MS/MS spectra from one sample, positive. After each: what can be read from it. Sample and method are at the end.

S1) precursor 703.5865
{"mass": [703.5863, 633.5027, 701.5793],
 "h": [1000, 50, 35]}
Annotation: Ion formula probably C42H80NaO6+. This scan alone may not settle the call. Eluted at 8.8 min.

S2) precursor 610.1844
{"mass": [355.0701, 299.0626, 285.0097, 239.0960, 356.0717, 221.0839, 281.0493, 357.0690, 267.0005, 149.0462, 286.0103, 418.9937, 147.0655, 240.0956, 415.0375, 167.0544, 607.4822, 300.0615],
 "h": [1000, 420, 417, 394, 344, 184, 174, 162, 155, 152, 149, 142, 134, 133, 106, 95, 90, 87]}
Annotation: Small ions: 149.0462 C6H5N4O+, 147.0655 C6H11O4+. Eluted at 7.6 min.

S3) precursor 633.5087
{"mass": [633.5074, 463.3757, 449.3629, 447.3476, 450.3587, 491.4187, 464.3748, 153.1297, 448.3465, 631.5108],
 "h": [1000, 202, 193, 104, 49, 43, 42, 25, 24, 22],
 "assignment": ["precursor", "C27H52NaO4+ loss of C10H18O2", "C28H49O4+ loss of C9H21NaO2", "", "", "", "", "", "", ""]}
Annotation: Ion formula probably C37H70NaO6+. This scan alone may not settle the call. Eluted at 7.7 min.

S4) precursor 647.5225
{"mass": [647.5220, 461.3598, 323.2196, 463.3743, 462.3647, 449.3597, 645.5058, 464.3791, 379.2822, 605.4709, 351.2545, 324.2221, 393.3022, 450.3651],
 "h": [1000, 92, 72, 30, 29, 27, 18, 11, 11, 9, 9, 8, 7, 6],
 "assignment": ["precursor", "C27H50NaO4+ loss of C11H22O2", "C17H32NaO4+", "C27H52NaO4+ loss of C11H20O2", "", "C26H50NaO4+ loss of C12H22O2", "", "", "C21H40NaO4+", "", "C21H35O4+", "", "", ""]}
Annotation: Ion formula probably C38H72NaO6+. Eluted at 8.4 min.

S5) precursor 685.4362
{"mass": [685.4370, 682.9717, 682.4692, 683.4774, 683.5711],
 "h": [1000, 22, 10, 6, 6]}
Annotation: The ion is C42H63NaO4P+. This ion alone may not settle the call. Eluted at 7.7 min.

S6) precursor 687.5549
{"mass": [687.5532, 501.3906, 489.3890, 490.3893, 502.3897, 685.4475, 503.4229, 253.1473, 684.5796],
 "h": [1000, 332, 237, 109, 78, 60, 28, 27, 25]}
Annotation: Ion formula probably C41H76NaO6+. This scan alone may not settle the call. Eluted at 8.4 min.

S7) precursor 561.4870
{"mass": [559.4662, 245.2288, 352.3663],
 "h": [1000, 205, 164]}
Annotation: The ion is C36H65O4+. This scan alone may not settle the call. Eluted at 8.3 min.

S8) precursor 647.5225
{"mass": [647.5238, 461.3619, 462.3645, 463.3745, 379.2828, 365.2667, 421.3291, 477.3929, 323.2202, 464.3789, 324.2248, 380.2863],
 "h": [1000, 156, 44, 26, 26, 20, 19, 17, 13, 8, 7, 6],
 "assignment": ["precursor", "C27H50NaO4+ loss of C11H22O2", "", "C27H52NaO4+ loss of C11H20O2", "C21H40NaO4+", "C20H38NaO4+", "C24H46NaO4+", "", "C17H32NaO4+", "", "", ""]}
Annotation: Ion formula probably C38H72NaO6+. Eluted at 9.0 min.

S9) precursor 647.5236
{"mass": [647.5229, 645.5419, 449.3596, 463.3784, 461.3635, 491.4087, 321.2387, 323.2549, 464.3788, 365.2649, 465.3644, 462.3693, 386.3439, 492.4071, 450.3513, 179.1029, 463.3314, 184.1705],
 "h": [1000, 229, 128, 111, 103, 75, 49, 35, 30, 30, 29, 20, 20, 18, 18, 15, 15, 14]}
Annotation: Ion formula probably C38H72NaO6+. This scan alone may not settle the call. Eluted at 7.8 min.

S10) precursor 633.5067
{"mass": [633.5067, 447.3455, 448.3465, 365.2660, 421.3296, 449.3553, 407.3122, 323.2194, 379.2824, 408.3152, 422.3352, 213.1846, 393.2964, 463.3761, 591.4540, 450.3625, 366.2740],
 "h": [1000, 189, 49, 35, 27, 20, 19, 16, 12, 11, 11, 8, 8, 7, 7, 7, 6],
 "assignment": ["precursor", "C26H48NaO4+ loss of C11H22O2", "", "C20H38NaO4+", "C24H46NaO4+", "", "C23H44NaO4+", "C17H32NaO4+", "C21H40NaO4+", "", "", "C13H25O2+", "C22H42NaO4+", "", "", "", ""]}
Annotation: Ion formula probably C37H70NaO6+. Eluted at 8.6 min.

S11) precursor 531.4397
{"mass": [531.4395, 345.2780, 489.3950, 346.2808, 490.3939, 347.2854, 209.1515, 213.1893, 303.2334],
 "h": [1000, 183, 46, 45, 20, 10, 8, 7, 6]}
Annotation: Ion formula probably C32H60NaO4+. Eluted at 7.7 min.

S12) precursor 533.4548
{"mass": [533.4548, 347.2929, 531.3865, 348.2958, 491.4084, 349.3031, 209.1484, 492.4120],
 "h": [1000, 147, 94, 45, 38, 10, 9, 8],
 "assignment": ["precursor", "C21H40NaO2+ loss of C11H22O2", "", "", "C29H56NaO4+ loss of C3H6", "", "", ""]}
Annotation: C32H62NaO4+; most likely C32H62O4 as [M+Na]+. No structure assigned. Likely class: Fatty Acyls. Eluted at 8.1 min.
Ranked candidates for C32H62O4 [M+Na]+: 9-undecanoyloxyhenicosanoic acid, CCCCCCCCCCCCC(CCCCCCCC(=O)O)OC(=O)CCCCCCCCCC 0.28 | CCCCCCCCCCCCCCCCCCCC(OC(=O)CCCCCCCCCC)C(=O)O 0.17 | something else 0.55

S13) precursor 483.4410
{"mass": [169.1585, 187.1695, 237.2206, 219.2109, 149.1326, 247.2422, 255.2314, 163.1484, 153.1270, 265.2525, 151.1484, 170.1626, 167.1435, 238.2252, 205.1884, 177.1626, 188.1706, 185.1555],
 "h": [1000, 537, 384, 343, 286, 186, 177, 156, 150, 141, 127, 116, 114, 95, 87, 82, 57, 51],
 "assignment": ["C11H21O+", "C11H23O2+", "C16H29O+", "C16H27+", "C11H17+", "C18H31+", "C16H31O2+", "C12H19+", "C10H17O+", "C18H33O+", "C11H19+", "", "C11H19O+", "", "", "", "", ""]}
Annotation: C30H59O4+; most likely C30H58O4 as [M+H]+. No structure assigned. Likely class: Fatty Acyls. Eluted at 7.6 min.
Ranked candidates for C30H58O4 [M+H]+: 9-undecanoyloxynonadecanoic acid, CCCCCCCCCCC(=O)OC(CCCCCCCCCC)CCCCCCCC(=O)O 0.15 | CCCCCCCCCCCCCCCCC(CC(=O)O)OC(=O)CCCCCCCCCC (in silico) 0.08 | CCCCCCCCCCC(=O)OC(CCCCCCC)CCCCCCCCCCC(=O)O 0.06 | something else 0.71

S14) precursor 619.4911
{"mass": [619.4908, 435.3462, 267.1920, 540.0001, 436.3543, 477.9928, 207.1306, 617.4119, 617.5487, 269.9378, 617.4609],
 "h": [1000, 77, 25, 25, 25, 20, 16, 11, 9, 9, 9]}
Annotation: Ion formula probably C36H68NaO6+. Eluted at 8.5 min.

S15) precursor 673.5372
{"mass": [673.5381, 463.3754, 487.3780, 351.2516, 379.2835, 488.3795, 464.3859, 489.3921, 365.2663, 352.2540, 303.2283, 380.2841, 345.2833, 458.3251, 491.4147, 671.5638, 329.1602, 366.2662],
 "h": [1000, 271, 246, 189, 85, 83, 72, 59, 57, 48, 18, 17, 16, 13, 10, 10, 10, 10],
 "assignment": ["precursor", "C27H52NaO4+", "", "C19H36NaO4+", "", "", "C29H52O4+•", "", "C20H38NaO4+", "", "", "", "", "", "", "", "", ""]}
Annotation: Ion formula probably C40H74NaO6+. This scan alone may not settle the call. Eluted at 8.6 min.

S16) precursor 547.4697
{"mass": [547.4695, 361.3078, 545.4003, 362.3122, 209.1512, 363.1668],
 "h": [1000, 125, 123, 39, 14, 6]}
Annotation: The ion is C33H64NaO4+. This ion alone may not settle the call. Eluted at 8.4 min.

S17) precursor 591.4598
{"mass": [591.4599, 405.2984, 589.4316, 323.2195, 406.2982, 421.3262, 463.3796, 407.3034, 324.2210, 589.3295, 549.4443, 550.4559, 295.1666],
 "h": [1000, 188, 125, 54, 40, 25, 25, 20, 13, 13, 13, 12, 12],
 "assignment": ["precursor", "C23H42NaO4+ loss of C11H22O2", "", "C17H32NaO4+", "", "", "C29H51O4+ loss of C5H13NaO2", "", "", "", "", "", ""]}
Annotation: Ion formula probably C34H64NaO6+. Eluted at 7.8 min.

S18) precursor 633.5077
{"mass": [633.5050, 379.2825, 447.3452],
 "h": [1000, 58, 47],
 "assignment": ["precursor", "C21H40NaO4+", "C26H48NaO4+ loss of C11H22O2"]}
Annotation: Ion formula probably C37H70NaO6+. This scan alone may not settle the call. Eluted at 8.1 min.

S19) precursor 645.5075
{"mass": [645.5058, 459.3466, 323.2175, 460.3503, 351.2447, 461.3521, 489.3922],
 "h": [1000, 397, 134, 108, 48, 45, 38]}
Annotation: Ion formula probably C38H70NaO6+. This scan alone may not settle the call. Eluted at 8.0 min.

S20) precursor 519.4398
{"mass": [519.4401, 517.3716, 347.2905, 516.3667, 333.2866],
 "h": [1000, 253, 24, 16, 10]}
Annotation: Ion formula probably C31H60NaO4+. This ion alone may not settle the call. Eluted at 7.9 min.

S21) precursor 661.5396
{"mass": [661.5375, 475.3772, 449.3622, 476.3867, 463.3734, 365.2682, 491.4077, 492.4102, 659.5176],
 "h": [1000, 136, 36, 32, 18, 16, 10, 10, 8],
 "assignment": ["precursor", "C28H52NaO4+ loss of C11H22O2", "C28H49O4+", "", "", "C22H37O4+", "", "", ""]}
Annotation: Ion formula probably C39H74NaO6+. This scan alone may not settle the call. Eluted at 8.7 min.

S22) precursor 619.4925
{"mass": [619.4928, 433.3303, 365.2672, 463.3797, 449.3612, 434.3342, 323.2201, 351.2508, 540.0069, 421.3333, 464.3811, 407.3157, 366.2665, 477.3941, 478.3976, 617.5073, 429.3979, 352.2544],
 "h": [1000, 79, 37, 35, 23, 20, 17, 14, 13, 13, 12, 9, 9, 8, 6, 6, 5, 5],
 "assignment": ["precursor", "C25H46NaO4+ loss of C11H22O2", "C20H38NaO4+", "C29H51O4+ loss of C7H17NaO2", "", "", "C17H32NaO4+", "C19H36NaO4+", "", "", "", "C25H43O4+", "", "C30H53O4+ loss of C6H15NaO2", "", "", "", ""]}
Annotation: Ion formula probably C36H68NaO6+. Eluted at 7.9 min.

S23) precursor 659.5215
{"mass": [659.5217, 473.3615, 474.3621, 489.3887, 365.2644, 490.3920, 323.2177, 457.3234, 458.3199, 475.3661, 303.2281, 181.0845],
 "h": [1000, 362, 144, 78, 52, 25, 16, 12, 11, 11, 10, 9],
 "assignment": ["precursor", "C28H50NaO4+ loss of C11H22O2", "", "", "", "", "", "", "", "", "", ""]}
Annotation: Ion formula probably C39H72NaO6+. This scan alone may not settle the call. Eluted at 8.3 min.

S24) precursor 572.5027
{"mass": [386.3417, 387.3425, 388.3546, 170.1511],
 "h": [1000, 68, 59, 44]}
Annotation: Ion formula probably C35H67NNaO3+. This ion alone may not settle the call. Eluted at 8.0 min.

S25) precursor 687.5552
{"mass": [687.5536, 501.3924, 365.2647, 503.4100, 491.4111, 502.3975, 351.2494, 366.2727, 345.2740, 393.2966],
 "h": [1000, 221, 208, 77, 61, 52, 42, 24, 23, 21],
 "assignment": ["precursor", "C30H54NaO4+ loss of C11H22O2", "", "C32H55O4+ loss of C9H21NaO2", "C31H55O4+ loss of C10H21NaO2", "", "C19H36NaO4+", "", "", "C22H42NaO4+"]}
Annotation: Ion formula probably C41H76NaO6+. Eluted at 8.8 min.

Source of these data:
Mass spectrometer: maXis
Run type: standard
Material: synthetic acyl ester mixture with fatty acid C11:0
Method: LC-MS/MS, maXis Q-ToF, positive mode
Dataset: Synthetic mixtures of acyl esters
